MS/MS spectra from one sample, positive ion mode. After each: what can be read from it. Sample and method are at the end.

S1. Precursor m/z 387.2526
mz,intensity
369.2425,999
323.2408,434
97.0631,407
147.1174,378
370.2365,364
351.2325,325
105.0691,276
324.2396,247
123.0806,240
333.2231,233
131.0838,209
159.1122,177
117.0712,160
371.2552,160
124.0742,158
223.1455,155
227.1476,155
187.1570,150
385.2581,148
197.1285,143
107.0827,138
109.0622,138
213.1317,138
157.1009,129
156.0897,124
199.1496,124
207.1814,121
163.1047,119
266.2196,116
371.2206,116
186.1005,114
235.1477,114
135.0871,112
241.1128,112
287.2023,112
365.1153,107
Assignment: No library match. No confident formula. Fragments with one fitting formula: 159.1122 C7H15N2O2+, 157.1009 C12H13+, 123.0806 C8H11O+, 105.0691 C8H9+. Observed at 3.7 min.

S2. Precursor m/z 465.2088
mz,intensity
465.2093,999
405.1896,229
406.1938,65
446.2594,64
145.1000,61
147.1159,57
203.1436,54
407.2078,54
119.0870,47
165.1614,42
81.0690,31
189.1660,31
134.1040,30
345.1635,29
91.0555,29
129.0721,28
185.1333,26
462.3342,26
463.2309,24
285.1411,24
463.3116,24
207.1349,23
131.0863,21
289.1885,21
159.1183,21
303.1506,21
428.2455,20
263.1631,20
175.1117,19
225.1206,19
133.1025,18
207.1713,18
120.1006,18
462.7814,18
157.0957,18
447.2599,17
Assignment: Tentative composition C22H34NaO9+. A better scan would help confirm this. Observed at 3.7 min.

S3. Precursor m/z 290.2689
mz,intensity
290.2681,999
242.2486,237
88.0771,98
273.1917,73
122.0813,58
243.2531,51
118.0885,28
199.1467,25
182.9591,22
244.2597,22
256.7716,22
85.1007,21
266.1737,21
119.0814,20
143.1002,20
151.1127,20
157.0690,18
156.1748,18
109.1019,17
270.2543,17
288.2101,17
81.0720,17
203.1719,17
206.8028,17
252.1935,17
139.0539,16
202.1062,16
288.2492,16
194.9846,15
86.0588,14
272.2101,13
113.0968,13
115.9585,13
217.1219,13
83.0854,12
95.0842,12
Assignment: Ion formula C16H36NO3+; adduct and structure open. A better scan would help confirm this. Observed at 3.8 min.

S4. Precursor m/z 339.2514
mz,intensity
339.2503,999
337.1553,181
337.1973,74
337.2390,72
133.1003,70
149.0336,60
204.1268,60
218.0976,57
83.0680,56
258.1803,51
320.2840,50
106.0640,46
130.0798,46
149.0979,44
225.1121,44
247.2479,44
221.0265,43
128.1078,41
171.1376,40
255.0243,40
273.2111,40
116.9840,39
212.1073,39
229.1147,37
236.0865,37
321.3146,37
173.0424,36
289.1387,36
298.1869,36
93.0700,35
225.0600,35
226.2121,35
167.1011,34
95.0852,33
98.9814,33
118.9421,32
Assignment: Tentative composition C18H36NaO4+. Another ion of the same compound would help confirm this. Observed at 3.8 min.

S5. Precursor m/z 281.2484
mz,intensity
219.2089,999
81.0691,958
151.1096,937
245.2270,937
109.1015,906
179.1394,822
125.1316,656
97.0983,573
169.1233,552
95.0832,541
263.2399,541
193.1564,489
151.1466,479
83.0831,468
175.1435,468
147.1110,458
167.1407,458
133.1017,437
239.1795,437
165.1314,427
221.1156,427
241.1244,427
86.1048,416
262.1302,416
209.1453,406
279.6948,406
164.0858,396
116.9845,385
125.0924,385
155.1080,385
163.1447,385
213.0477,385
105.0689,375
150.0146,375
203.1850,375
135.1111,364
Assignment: Tentative composition C18H33O2+. Observed at 3.8 min.

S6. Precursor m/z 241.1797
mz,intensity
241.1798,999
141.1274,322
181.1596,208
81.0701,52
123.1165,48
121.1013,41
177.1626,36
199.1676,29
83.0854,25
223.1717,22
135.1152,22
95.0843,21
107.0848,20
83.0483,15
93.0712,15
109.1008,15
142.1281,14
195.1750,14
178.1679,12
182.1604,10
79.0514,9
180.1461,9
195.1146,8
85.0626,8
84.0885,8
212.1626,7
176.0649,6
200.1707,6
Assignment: Likely formula C14H24O3 ([M+H]+, ion C14H25O3+). Observed at 3.8 min.
Chance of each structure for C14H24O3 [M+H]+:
- CCCCCCCCC(=O)CC1CCC(=O)O1 (in silico): 19%
- other: 81%
Fragment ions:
- 81.0701: C6H9+
- 83.0483: C5H7O+
- 83.0854: C6H11+
- 95.0843: C7H11+
- 107.0848: C8H11+
- 109.1008: C8H13+
- 121.1013: C9H13+
- 123.1165: C9H15+
- 141.1274: C9H17O+
- 177.1626: C13H21+ (CH2O2 + H2O lost)
- 241.1798: C14H25O3+ (precursor)

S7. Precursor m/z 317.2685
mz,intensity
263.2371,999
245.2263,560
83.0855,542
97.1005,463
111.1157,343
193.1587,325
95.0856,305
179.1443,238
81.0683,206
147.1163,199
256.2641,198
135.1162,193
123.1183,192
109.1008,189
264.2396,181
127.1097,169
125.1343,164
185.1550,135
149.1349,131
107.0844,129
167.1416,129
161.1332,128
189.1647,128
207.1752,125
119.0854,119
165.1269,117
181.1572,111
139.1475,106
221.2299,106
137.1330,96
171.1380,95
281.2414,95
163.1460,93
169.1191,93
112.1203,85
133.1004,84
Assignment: Likely formula C18H36O4 ([M+H]+, ion C18H37O4+). Observed at 3.7 min.

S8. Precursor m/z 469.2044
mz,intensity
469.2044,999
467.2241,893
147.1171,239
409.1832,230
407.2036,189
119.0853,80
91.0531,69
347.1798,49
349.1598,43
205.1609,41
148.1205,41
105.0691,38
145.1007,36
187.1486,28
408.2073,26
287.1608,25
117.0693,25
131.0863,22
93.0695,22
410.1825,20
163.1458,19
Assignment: Ion formula C21H34NaO10+; adduct and structure open. A better scan would help confirm this. Observed at 3.8 min.

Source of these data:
Source: Homo sapiens
Acquired on: maXis
Extract: 90% ethanol
Material: feces (swab extract)
Method: RP C18 LC-MS/MS positive, maXis qTOF
Data set: AMG 500 antibiotics 09222016
Repository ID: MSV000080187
